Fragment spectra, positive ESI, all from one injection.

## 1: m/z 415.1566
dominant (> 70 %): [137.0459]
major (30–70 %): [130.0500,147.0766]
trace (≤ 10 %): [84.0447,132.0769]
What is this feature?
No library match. No formula scored well. Low-mass fragments fit 147.0766 C5H11N2O3+, 137.0459 C5H5N4O+, 130.0500 C5H8NO3+, 84.0447 C4H6NO+. Elutes at 0.7 min.

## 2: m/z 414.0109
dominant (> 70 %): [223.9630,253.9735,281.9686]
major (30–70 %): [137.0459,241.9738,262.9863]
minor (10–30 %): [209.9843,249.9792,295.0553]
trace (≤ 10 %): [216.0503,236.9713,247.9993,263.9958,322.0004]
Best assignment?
Likely inorganic or metal-containing ion. (p = 0.80). Elutes at 1.0 min.

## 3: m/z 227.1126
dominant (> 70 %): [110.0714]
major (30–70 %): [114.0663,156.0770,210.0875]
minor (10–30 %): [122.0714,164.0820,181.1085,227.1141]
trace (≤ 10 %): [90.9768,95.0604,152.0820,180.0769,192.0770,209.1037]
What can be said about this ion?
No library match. No formula scored well. Low-mass fragments fit 156.0770 C6H10N3O2+, 152.0820 C7H10N3O+, 122.0714 C6H8N3+, 114.0663 C4H8N3O+, 110.0714 C5H8N3+, 95.0604 C5H7N2+. Often a marker: 110.0714 (histidine immonium); isomers are possible. Elutes at 0.6 min.

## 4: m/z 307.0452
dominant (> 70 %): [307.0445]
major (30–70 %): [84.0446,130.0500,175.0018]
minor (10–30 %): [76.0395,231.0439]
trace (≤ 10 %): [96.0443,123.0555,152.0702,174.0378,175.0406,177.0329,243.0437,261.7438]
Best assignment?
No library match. No formula scored well. Losses from the precursor: C5H8O4 to 175.0018. Low-mass fragments fit 130.0500 C5H8NO3+, 123.0555 C6H7N2O+, 96.0443 C5H6NO+, 84.0446 C4H6NO+, 76.0395 C2H6NO2+. Often a marker: 84.0446 (glutamate or glutamine fragment); isomers are possible. Elutes at 0.7 min.

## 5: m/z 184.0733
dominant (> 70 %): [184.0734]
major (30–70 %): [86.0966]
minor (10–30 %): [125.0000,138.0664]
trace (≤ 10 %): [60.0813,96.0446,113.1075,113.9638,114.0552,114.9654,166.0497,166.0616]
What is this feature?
Tentatively Phosphocholine, C[N+](C)(C)CCOP(=O)([O-])O (C5H15NO4P, [M]+). (p = 0.53). Elutes at 0.7 min.
Possible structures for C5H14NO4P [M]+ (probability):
  Phosphocholine, C[N+](C)(C)CCOP(=O)([O-])O, p=0.53
  not listed, p=0.47
Fragment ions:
  60.0813 C3H10N+
  86.0966 C5H12N+ loss of H3PO4
  96.0446 C5H6NO+ loss of H9O3P
  125.0000 C2H6O4P+ loss of C3H9N
  184.0734 precursor

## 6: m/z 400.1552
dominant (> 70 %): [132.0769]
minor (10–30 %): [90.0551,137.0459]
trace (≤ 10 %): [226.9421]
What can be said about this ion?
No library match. Formula candidates: C18H22N7O2S+ (score 0.26, explains 84%). Low-mass fragments fit 137.0459 C5H5N4O+, 90.0551 C3H8NO2+. Elutes at 0.7 min.

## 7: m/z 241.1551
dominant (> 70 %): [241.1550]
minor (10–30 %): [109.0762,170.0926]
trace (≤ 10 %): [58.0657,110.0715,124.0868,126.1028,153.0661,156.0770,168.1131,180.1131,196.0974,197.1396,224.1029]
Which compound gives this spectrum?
Tentative composition C12H21N2O3+. The call may need more than this one scan. Elutes at 0.7 min.

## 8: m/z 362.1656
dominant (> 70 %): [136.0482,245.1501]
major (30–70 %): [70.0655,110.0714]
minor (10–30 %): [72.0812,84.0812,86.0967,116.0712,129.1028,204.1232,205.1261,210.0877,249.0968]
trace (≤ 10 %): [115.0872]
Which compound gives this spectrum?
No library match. No formula scored well. Low-mass fragments fit 129.1028 C6H13N2O+, 116.0712 C5H10NO2+, 115.0872 C5H11N2O+, 110.0714 C5H8N3+, 86.0967 C5H12N+, 84.0812 C5H10N+, 72.0812 C4H10N+, 70.0655 C4H8N+. Often a marker: 110.0714 (histidine immonium), 86.0967 (leucine or isoleucine immonium), 70.0655 (proline immonium); isomers are possible. Elutes at 0.6 min.

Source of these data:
Instrument: Q Exactive
Material: Beef
Extract: methanol-water 4:1
Method: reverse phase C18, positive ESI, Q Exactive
Project: Burger ingredients common human diet
